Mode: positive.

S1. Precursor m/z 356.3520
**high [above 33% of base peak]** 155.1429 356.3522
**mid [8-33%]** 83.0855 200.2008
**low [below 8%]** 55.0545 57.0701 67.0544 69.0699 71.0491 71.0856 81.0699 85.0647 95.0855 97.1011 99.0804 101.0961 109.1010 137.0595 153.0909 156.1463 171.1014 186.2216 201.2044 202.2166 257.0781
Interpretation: Ion formula probably C22H46NO2+. RT 5.0 min.
Peak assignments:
  356.3522 precursor
  202.2166 C12H28NO+
  200.2008 C12H26NO+
  186.2216 C12H28N+
  155.1429 C10H19O+
  109.1010 C8H13+
  101.0961 C6H13O+
  99.0804 C6H11O+
  97.1011 C7H13+
  95.0855 C7H11+
  85.0647 C5H9O+
  83.0855 C6H11+
  81.0699 C6H9+
  71.0856 C5H11+
  71.0491 C4H7O+
  69.0699 C5H9+
  67.0544 C5H7+
  57.0701 C4H9+
  55.0545 C4H7+

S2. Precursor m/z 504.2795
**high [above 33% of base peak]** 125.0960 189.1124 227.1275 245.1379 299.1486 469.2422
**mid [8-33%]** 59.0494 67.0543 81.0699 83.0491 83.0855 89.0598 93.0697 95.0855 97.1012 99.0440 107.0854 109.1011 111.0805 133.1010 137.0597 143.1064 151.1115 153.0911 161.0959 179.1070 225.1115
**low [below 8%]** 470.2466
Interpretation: Likely formula C24H38O10 ([M+NH4]+, ion C24H42NO10+). This scan alone may not settle the call. RT 5.0 min.
Peak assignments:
  469.2422 C24H37O9+
  299.1486 C15H23O6+
  245.1379 C12H21O5+
  227.1275 C12H19O4+
  225.1115 C12H17O4+
  189.1124 C9H17O4+
  179.1070 C11H15O2+
  161.0959 C11H13O+
  153.0911 C9H13O2+
  151.1115 C10H15O+
  143.1064 C8H15O2+
  137.0597 C8H9O2+
  133.1010 C10H13+
  125.0960 C8H13O+
  111.0805 C7H11O+
  109.1011 C8H13+
  107.0854 C8H11+
  99.0440 C5H7O2+
  97.1012 C7H13+
  95.0855 C7H11+
  93.0697 C7H9+
  89.0598 C4H9O2+
  83.0855 C6H11+
  83.0491 C5H7O+
  81.0699 C6H9+
  67.0543 C5H7+
  59.0494 C3H7O+

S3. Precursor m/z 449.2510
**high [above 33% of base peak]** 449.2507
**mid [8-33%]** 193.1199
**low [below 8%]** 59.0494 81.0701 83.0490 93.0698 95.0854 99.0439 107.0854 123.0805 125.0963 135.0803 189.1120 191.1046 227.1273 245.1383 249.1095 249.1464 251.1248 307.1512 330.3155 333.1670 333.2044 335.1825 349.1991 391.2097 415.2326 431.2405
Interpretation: Likely formula C23H38O7 ([M+Na]+, ion C23H38NaO7+). RT 5.0 min.
Peak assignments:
  449.2507 precursor
  431.2405 C23H36NaO6+
  391.2097 C20H32NaO6+
  349.1991 C18H30NaO5+
  335.1825 C17H28NaO5+
  333.2044 C18H30NaO4+
  333.1670 C17H26NaO5+
  307.1512 C15H24NaO5+
  251.1248 C12H20NaO4+
  249.1464 C13H22NaO3+
  249.1095 C12H18NaO4+
  245.1383 C12H21O5+
  227.1273 C12H19O4+
  193.1199 C10H18NaO2+
  191.1046 C10H16NaO2+
  189.1120 C9H17O4+
  135.0803 C9H11O+
  125.0963 C8H13O+
  123.0805 C8H11O+
  107.0854 C8H11+
  99.0439 C5H7O2+
  95.0854 C7H11+
  93.0698 C7H9+
  83.0490 C5H7O+
  81.0701 C6H9+
  59.0494 C3H7O+

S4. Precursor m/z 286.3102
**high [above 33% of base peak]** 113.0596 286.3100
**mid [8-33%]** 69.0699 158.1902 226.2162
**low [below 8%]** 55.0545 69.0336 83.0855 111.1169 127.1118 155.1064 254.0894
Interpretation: Ion formula C18H40NO+; adduct and structure open. This scan alone may not settle the call. RT 5.0 min.

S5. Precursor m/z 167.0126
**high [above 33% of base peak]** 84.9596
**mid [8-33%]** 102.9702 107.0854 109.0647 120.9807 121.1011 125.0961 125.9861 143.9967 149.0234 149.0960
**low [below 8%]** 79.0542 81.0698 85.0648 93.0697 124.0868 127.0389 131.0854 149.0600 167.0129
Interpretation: Probably not a sample metabolite as such: calcium adduct ion, CaC5H7N2O2+. RT 5.0 min.

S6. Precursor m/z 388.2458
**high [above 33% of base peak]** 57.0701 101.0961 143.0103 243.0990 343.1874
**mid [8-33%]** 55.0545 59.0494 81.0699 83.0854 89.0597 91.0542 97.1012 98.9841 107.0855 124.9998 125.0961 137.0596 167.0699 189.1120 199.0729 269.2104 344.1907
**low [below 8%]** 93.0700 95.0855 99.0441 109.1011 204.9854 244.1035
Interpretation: Likely formula C16H35O7P ([M+NH4]+, ion C16H39NO7P+). RT 5.0 min.
Peak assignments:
  343.1874 C14H32O7P+
  243.0990 C8H20O6P+
  199.0729 C6H16O5P+
  189.1120 C9H17O4+
  167.0699 C9H11O3+
  143.0103 C2H8O5P+
  137.0596 C8H9O2+
  125.0961 C8H13O+
  124.9998 C2H6O4P+
  109.1011 C8H13+
  107.0855 C8H11+
  101.0961 C6H13O+
  99.0441 C5H7O2+
  98.9841 H4O4P+
  97.1012 C7H13+
  95.0855 C7H11+
  93.0700 C7H9+
  91.0542 C7H7+
  89.0597 C4H9O2+
  83.0854 C6H11+
  81.0699 C6H9+
  59.0494 C3H7O+
  57.0701 C4H9+
  55.0545 C4H7+

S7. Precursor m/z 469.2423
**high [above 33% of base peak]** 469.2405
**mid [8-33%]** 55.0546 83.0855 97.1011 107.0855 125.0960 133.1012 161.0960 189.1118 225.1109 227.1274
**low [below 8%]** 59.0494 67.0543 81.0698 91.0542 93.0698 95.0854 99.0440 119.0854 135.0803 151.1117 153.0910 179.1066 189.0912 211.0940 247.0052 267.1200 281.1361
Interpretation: Ion formula probably C24H37O9+. RT 5.0 min.
Peak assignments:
  469.2405 precursor
  227.1274 C12H19O4+
  189.1118 C9H17O4+
  189.0912 C12H13O2+
  179.1066 C11H15O2+
  161.0960 C11H13O+
  153.0910 C9H13O2+
  151.1117 C10H15O+
  135.0803 C9H11O+
  133.1012 C10H13+
  125.0960 C8H13O+
  119.0854 C9H11+
  107.0855 C8H11+
  99.0440 C5H7O2+
  97.1011 C7H13+
  95.0854 C7H11+
  93.0698 C7H9+
  91.0542 C7H7+
  83.0855 C6H11+
  81.0698 C6H9+
  67.0543 C5H7+
  59.0494 C3H7O+
  55.0546 C4H7+

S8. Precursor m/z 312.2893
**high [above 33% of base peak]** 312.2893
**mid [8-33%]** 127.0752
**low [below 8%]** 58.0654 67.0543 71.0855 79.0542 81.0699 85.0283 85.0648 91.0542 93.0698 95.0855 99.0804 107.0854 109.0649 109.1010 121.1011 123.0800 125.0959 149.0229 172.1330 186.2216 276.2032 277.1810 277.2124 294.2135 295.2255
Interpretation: Likely formula C19H38NO2 ([M]+, ion C19H38NO2+). RT 5.0 min.
Peak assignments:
  312.2893 precursor
  186.2216 C12H28N+
  172.1330 C9H18NO2+
  127.0752 C7H11O2+
  125.0959 C8H13O+
  123.0800 C8H11O+
  121.1011 C9H13+
  109.1010 C8H13+
  109.0649 C7H9O+
  107.0854 C8H11+
  99.0804 C6H11O+
  95.0855 C7H11+
  93.0698 C7H9+
  91.0542 C7H7+
  85.0648 C5H9O+
  85.0283 C4H5O2+
  81.0699 C6H9+
  79.0542 C6H7+
  71.0855 C5H11+
  67.0543 C5H7+
  58.0654 C3H8N+

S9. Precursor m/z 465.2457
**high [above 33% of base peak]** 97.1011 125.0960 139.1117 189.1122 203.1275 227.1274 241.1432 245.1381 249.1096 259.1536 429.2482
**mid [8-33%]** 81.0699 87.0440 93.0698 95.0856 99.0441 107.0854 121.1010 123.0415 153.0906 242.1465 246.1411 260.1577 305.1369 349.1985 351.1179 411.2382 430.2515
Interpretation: Small ions: 139.1117 C9H15O+, 125.0960 C8H13O+, 121.1010 C9H13+, 107.0854 C8H11+, 99.0441 C5H7O2+, 97.1011 C7H13+, 95.0856 C7H11+, 93.0698 C7H9+, 87.0440 C4H7O2+, 81.0699 C6H9+. Candidate ion formulas, none certain: C23H38NaO8+ 0.32. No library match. RT 5.0 min.

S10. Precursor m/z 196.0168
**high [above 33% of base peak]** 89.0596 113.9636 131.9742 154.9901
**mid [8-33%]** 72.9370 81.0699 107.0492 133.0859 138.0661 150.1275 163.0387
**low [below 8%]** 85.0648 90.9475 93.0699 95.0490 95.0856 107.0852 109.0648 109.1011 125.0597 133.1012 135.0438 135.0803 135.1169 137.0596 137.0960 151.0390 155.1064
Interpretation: Probably not a sample metabolite as such: iron adduct ion, FeC6H10N3O+. RT 5.1 min.

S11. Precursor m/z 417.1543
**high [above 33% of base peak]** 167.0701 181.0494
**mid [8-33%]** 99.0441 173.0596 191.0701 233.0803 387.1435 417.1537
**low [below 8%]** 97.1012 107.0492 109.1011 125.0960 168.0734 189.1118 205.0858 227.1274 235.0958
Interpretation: Tentatively Ciwujiatone, COc1cc(C(=O)C2COC(c3cc(OC)c(O)c(OC)c3)C2CO)cc(OC)c1O (C22H26O9, [M+H-H2O]+). RT 5.0 min.
Candidates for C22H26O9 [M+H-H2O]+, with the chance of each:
  Ciwujiatone, COc1cc(C(=O)C2COC(c3cc(OC)c(O)c(OC)c3)C2CO)cc(OC)c1O 56%
  COc1cc(C2OCC3C2COC3(O)c2cc(OC)c(O)c(OC)c2)cc(OC)c1O (in silico) 3%
  not listed 41%
Peak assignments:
  417.1537 precursor
  387.1435 C21H23O7+
  235.0958 C13H15O4+
  233.0803 C13H13O4+
  227.1274 C12H19O4+
  205.0858 C12H13O3+
  191.0701 C11H11O3+
  189.1118 C9H17O4+
  181.0494 C9H9O4+
  173.0596 C11H9O2+
  167.0701 C9H11O3+
  125.0960 C8H13O+
  109.1011 C8H13+
  107.0492 C7H7O+
  99.0441 C5H7O2+
  97.1012 C7H13+

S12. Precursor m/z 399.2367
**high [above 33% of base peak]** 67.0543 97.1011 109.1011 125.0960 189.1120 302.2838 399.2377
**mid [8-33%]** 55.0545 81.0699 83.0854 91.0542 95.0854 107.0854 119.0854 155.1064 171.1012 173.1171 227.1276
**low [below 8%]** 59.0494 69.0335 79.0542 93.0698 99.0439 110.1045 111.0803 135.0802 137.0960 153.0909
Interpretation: Likely formula C21H34O7 ([M+H]+, ion C21H35O7+). RT 5.1 min.
Peak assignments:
  399.2377 precursor
  227.1276 C12H19O4+
  189.1120 C9H17O4+
  173.1171 C9H17O3+
  171.1012 C9H15O3+
  155.1064 C9H15O2+
  153.0909 C9H13O2+
  137.0960 C9H13O+
  135.0802 C9H11O+
  125.0960 C8H13O+
  119.0854 C9H11+
  111.0803 C7H11O+
  109.1011 C8H13+
  107.0854 C8H11+
  99.0439 C5H7O2+
  97.1011 C7H13+
  95.0854 C7H11+
  93.0698 C7H9+
  91.0542 C7H7+
  83.0854 C6H11+
  81.0699 C6H9+
  79.0542 C6H7+
  69.0335 C4H5O+
  67.0543 C5H7+
  59.0494 C3H7O+
  55.0545 C4H7+

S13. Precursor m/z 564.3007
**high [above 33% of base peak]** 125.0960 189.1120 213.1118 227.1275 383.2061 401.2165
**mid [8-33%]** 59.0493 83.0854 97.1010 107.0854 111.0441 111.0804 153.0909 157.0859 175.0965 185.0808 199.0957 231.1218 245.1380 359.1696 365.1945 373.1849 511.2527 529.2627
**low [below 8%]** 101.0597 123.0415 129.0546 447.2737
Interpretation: Likely formula C26H42O12 ([M+NH4]+, ion C26H46NO12+). RT 5.1 min.
Peak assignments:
  529.2627 C26H41O11+
  511.2527 C26H39O10+
  401.2165 C20H33O8+
  383.2061 C20H31O7+
  373.1849 C18H29O8+
  359.1696 C17H27O8+
  245.1380 C12H21O5+
  231.1218 C11H19O5+
  227.1275 C12H19O4+
  213.1118 C11H17O4+
  199.0957 C10H15O4+
  189.1120 C9H17O4+
  185.0808 C9H13O4+
  175.0965 C8H15O4+
  157.0859 C8H13O3+
  153.0909 C9H13O2+
  129.0546 C6H9O3+
  125.0960 C8H13O+
  111.0804 C7H11O+
  111.0441 C6H7O2+
  107.0854 C8H11+
  101.0597 C5H9O2+
  97.1010 C7H13+
  83.0854 C6H11+
  59.0493 C3H7O+

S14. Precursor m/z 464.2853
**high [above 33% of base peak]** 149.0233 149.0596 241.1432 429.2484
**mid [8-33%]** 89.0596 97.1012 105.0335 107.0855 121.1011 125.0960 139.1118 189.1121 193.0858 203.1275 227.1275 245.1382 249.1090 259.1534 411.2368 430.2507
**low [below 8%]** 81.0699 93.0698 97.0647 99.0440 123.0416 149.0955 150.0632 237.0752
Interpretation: Ion formula probably C22H42NO9+. RT 5.1 min.
Peak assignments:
  429.2484 C22H37O8+
  411.2368 C22H35O7+
  259.1534 C13H23O5+
  245.1382 C12H21O5+
  241.1432 C13H21O4+
  237.0752 C12H13O5+
  227.1275 C12H19O4+
  203.1275 C10H19O4+
  193.0858 C11H13O3+
  189.1121 C9H17O4+
  149.0955 C10H13O+
  149.0596 C9H9O2+
  149.0233 C8H5O3+
  139.1118 C9H15O+
  125.0960 C8H13O+
  121.1011 C9H13+
  107.0855 C8H11+
  105.0335 C7H5O+
  99.0440 C5H7O2+
  97.1012 C7H13+
  97.0647 C6H9O+
  93.0698 C7H9+
  89.0596 C4H9O2+
  81.0699 C6H9+

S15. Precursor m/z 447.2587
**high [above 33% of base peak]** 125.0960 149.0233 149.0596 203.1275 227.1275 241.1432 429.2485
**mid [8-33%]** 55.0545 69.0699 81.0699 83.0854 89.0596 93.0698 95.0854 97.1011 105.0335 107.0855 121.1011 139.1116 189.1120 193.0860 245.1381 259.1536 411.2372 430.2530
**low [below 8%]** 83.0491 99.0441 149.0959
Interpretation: Ion formula probably C22H39O9+. RT 5.1 min.
Peak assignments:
  429.2485 C22H37O8+
  411.2372 C22H35O7+
  259.1536 C13H23O5+
  245.1381 C12H21O5+
  241.1432 C13H21O4+
  227.1275 C12H19O4+
  203.1275 C10H19O4+
  193.0860 C11H13O3+
  189.1120 C9H17O4+
  149.0959 C10H13O+
  149.0596 C9H9O2+
  149.0233 C8H5O3+
  139.1116 C9H15O+
  125.0960 C8H13O+
  121.1011 C9H13+
  107.0855 C8H11+
  105.0335 C7H5O+
  99.0441 C5H7O2+
  97.1011 C7H13+
  95.0854 C7H11+
  93.0698 C7H9+
  89.0596 C4H9O2+
  83.0854 C6H11+
  83.0491 C5H7O+
  81.0699 C6H9+
  69.0699 C5H9+
  55.0545 C4H7+

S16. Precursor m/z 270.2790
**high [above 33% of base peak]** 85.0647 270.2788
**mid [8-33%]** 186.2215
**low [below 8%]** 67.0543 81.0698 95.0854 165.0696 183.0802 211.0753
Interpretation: Ion formula probably C17H36NO+. RT 5.0 min.
Peak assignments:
  270.2788 precursor
  186.2215 C12H28N+
  95.0854 C7H11+
  85.0647 C5H9O+
  81.0698 C6H9+
  67.0543 C5H7+

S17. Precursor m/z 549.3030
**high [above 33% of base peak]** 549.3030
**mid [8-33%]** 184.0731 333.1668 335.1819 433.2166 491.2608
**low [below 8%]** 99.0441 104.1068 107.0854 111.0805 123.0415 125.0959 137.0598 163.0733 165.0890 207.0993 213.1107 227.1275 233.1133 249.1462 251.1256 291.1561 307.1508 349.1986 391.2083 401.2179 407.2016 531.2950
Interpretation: Small ions: 137.0598 C8H9O2+, 125.0959 C8H13O+, 111.0805 C7H11O+, 107.0854 C8H11+, 104.1068 C5H14NO+, 99.0441 C5H7O2+. Often a marker: 104.1068 (choline); isomers are possible. No formula scored well. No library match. RT 5.0 min.

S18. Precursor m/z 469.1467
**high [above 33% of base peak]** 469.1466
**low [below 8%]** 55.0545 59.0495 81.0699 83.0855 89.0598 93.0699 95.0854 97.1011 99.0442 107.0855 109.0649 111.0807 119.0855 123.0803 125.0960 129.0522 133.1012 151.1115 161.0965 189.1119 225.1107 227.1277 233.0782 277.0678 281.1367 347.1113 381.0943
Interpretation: Likely formula C23H26O9 ([M+Na]+, ion C23H26NaO9+). RT 5.1 min.
Peak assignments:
  469.1466 precursor
  381.0943 C19H18NaO7+
  347.1113 C18H19O7+
  277.0678 C12H14NaO6+
  233.0782 C11H14NaO4+
  227.1277 C12H19O4+
  189.1119 C9H17O4+
  161.0965 C11H13O+
  151.1115 C10H15O+
  133.1012 C10H13+
  129.0522 C4H10NaO3+
  125.0960 C8H13O+
  123.0803 C8H11O+
  119.0855 C9H11+
  111.0807 C7H11O+
  109.0649 C7H9O+
  107.0855 C8H11+
  99.0442 C5H7O2+
  97.1011 C7H13+
  95.0854 C7H11+
  93.0699 C7H9+
  89.0598 C4H9O2+
  83.0855 C6H11+
  81.0699 C6H9+
  59.0495 C3H7O+
  55.0545 C4H7+

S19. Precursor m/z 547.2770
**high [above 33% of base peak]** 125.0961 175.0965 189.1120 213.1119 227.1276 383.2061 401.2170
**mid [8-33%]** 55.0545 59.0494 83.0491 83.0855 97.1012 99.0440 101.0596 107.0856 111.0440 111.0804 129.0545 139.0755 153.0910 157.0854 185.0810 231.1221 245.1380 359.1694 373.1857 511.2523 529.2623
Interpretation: Ion formula probably C26H43O12+. Another ion of the same compound would help confirm this. RT 5.1 min.
Peak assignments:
  529.2623 C26H41O11+
  511.2523 C26H39O10+
  401.2170 C20H33O8+
  383.2061 C20H31O7+
  373.1857 C18H29O8+
  359.1694 C17H27O8+
  245.1380 C12H21O5+
  231.1221 C11H19O5+
  227.1276 C12H19O4+
  213.1119 C11H17O4+
  189.1120 C9H17O4+
  185.0810 C9H13O4+
  175.0965 C8H15O4+
  157.0854 C8H13O3+
  153.0910 C9H13O2+
  139.0755 C8H11O2+
  129.0545 C6H9O3+
  125.0961 C8H13O+
  111.0804 C7H11O+
  111.0440 C6H7O2+
  107.0856 C8H11+
  101.0596 C5H9O2+
  99.0440 C5H7O2+
  97.1012 C7H13+
  83.0855 C6H11+
  83.0491 C5H7O+
  59.0494 C3H7O+
  55.0545 C4H7+

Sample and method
Source given for the study: built environment
Acquired on: Q Exactive
Method: C18 positive ESI Q Exactive Plus
Setting: research building
Extract: 50% ethanol
Surface location: garbage_can
Material: metal surface swab
Dataset: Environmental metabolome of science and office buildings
